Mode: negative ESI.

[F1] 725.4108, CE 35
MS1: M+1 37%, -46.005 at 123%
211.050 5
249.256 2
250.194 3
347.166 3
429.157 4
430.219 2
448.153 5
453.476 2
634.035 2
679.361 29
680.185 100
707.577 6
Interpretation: Tentative composition C38H61O13-. This scan alone may not settle the call. Much of the strong signal is not assigned to this ion. It comes off at 5741 s.

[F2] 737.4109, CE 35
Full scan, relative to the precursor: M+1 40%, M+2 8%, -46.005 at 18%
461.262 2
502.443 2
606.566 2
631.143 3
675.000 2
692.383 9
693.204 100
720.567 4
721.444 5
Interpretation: Tentative composition C39H61O13-. This ion alone may not settle the call. Much of the strong signal is not assigned to this ion. It comes off at 5741 s.

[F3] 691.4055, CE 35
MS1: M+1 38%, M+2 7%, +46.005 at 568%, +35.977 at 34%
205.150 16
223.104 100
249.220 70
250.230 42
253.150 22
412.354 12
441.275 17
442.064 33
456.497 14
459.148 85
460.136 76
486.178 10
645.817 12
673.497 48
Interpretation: Tentative composition C38H59O11-. Much of the strong signal is not assigned to this ion. It comes off at 5742 s.

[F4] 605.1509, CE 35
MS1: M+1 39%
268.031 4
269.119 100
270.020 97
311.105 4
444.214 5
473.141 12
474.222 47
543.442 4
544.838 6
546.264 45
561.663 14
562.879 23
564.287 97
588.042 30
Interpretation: The ion is C28H29O15-. This scan alone may not settle the call. Much of the strong signal is not assigned to this ion. It comes off at 5744 s.

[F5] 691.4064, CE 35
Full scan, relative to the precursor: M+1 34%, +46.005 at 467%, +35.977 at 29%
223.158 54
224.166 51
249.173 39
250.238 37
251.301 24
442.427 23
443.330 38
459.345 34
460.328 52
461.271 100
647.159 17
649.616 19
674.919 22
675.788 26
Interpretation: Tentative composition C38H59O11-. This scan alone may not settle the call. Much of the strong signal is not assigned to this ion. It comes off at 5753 s.

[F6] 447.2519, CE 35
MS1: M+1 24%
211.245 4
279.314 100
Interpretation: Tentative composition C22H40O7P-. This scan alone may not settle the call. Much of the strong signal is not assigned to this ion. It comes off at 5755 s.

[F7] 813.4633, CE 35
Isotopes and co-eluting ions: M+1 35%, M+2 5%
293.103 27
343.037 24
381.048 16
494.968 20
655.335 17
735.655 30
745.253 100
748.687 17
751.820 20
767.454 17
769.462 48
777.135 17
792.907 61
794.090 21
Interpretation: Tentative composition C42H69O15-. Much of the strong signal is not assigned to this ion. It comes off at 5756 s.

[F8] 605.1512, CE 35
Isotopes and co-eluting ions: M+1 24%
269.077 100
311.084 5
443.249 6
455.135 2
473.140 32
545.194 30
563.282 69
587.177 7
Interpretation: Tentative composition C28H29O15-. This scan alone may not settle the call. Much of the strong signal is not assigned to this ion. It comes off at 5758 s.

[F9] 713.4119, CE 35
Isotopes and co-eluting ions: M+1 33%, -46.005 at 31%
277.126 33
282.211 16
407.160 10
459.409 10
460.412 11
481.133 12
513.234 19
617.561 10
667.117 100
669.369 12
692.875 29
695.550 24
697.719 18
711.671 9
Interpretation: Tentative composition C37H61O13-. This scan alone may not settle the call. Much of the strong signal is not assigned to this ion. It comes off at 5759 s.

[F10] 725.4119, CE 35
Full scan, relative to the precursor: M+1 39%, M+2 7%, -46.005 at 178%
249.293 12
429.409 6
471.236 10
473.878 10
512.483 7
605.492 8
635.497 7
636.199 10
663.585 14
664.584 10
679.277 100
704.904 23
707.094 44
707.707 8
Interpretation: Tentative composition C38H61O13-. Much of the strong signal is not assigned to this ion. It comes off at 5763 s.

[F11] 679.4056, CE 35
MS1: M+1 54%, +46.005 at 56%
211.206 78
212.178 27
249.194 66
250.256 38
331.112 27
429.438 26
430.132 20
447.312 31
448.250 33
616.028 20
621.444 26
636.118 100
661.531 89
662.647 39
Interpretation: Tentative composition C37H59O11-. Much of the strong signal is not assigned to this ion. It comes off at 5764 s.

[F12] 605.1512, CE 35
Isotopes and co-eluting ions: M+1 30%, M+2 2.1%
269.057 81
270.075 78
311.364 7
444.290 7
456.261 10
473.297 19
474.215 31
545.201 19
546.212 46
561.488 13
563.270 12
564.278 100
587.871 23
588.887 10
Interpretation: Tentative composition C28H29O15-. This scan alone may not settle the call. Much of the strong signal is not assigned to this ion. It comes off at 5765 s.

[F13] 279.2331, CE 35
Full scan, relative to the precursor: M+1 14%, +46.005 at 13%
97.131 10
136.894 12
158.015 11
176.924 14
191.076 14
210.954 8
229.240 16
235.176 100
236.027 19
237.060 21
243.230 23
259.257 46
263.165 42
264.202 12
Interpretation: Tentative composition C18H31O2-. Much of the strong signal is not assigned to this ion. It comes off at 5765 s.

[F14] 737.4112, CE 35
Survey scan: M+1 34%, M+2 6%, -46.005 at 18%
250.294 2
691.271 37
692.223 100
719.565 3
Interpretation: Tentative composition C39H61O13-. This ion alone may not settle the call. Much of the strong signal is not assigned to this ion. It comes off at 5767 s.

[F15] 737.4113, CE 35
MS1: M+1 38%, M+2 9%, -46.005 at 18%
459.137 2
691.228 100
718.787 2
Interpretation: Tentative composition C39H61O13-. This ion alone may not settle the call. Much of the strong signal is not assigned to this ion. It comes off at 5769 s.

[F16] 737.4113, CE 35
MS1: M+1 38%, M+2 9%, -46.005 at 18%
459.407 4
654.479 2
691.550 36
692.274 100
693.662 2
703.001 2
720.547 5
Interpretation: Tentative composition C39H61O13-. This ion alone may not settle the call. Much of the strong signal is not assigned to this ion. It comes off at 5769 s.

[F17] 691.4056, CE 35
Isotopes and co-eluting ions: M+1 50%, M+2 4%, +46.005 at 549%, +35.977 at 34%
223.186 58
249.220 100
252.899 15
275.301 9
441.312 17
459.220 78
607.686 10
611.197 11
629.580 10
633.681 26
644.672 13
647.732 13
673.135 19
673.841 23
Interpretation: Tentative composition C38H59O11-. This scan alone may not settle the call. Much of the strong signal is not assigned to this ion. It comes off at 5770 s.

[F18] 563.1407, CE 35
269.083 100 C16H13O4-
311.094 4
431.127 21
443.133 5 C23H23O9-
519.318 3
545.463 4
Interpretation: Tentative composition C26H27O14-. Confidence 0.60. The spectrum may be mixed. It comes off at 5770 s.

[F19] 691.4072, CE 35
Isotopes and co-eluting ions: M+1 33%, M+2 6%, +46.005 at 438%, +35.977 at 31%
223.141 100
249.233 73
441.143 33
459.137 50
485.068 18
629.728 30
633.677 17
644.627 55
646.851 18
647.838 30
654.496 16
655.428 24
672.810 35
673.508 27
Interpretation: Tentative composition C38H59O11-. This scan alone may not settle the call. Much of the strong signal is not assigned to this ion. It comes off at 5773 s.

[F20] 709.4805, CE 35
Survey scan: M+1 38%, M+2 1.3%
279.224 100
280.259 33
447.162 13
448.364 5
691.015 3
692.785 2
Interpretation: Ion C40H70O8P-, likely [M-H]- of C40H71O8P; structure open. Likely class: Glycerophospholipids. This scan alone may not settle the call. Confidence 0.71. It comes off at 5783 s.

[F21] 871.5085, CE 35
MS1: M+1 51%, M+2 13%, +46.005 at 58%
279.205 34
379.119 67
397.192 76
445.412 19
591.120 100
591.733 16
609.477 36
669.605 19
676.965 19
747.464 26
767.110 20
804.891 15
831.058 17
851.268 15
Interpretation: Tentative composition C45H75O16-. This scan alone may not settle the call. Much of the strong signal is not assigned to this ion. It comes off at 5784 s.

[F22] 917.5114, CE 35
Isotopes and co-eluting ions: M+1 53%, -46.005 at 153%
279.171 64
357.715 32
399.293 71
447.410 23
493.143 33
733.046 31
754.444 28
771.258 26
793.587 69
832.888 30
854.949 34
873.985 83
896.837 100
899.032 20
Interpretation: Tentative composition C46H77O18-. This scan alone may not settle the call. Much of the strong signal is not assigned to this ion. It comes off at 5787 s.

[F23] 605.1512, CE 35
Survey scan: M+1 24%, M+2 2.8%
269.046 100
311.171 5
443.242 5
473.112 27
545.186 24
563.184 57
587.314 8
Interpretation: Tentative composition C28H29O15-. It comes off at 5795 s.

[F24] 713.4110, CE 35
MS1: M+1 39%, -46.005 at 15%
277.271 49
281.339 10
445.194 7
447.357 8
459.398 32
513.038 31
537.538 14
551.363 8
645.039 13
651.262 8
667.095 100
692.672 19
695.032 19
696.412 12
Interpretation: Tentative composition C37H61O13-. Much of the strong signal is not assigned to this ion. It comes off at 5795 s.

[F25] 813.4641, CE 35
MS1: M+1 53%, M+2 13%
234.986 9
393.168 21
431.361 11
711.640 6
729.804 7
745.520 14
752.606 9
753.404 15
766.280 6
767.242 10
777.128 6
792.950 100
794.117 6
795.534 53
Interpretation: Tentative composition C42H69O15-. Much of the strong signal is not assigned to this ion. It comes off at 5796 s.

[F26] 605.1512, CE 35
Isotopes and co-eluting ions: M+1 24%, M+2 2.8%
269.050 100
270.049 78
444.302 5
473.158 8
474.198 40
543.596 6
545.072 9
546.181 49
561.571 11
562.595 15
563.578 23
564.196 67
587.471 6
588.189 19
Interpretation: Tentative composition C28H29O15-. Much of the strong signal is not assigned to this ion. It comes off at 5797 s.

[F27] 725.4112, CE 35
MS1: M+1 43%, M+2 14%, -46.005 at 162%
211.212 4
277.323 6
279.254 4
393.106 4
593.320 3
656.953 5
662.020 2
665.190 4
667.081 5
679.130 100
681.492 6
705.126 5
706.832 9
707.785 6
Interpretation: Tentative composition C38H61O13-. Much of the strong signal is not assigned to this ion. It comes off at 5798 s.

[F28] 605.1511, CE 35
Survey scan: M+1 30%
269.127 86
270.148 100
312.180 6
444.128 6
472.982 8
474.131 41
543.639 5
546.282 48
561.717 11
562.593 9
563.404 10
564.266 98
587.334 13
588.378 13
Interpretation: Tentative composition C28H29O15-. This scan alone may not settle the call. Much of the strong signal is not assigned to this ion. It comes off at 5799 s.

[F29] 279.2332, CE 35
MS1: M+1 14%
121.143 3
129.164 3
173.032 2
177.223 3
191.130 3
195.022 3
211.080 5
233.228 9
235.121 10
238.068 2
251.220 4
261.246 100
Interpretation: Tentative composition C18H31O2-. Much of the strong signal is not assigned to this ion. It comes off at 5801 s.

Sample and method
Listed for the study as a whole: Petroselinum crispum, blank sample
Acquired on: LTQ-FT (Thermo Fisher Scientific)
Run details: organism: Petroselinum crispum; treatment: greenhouse grown; tissue: shoot
Project: LC-MS analysis of parsley
Repository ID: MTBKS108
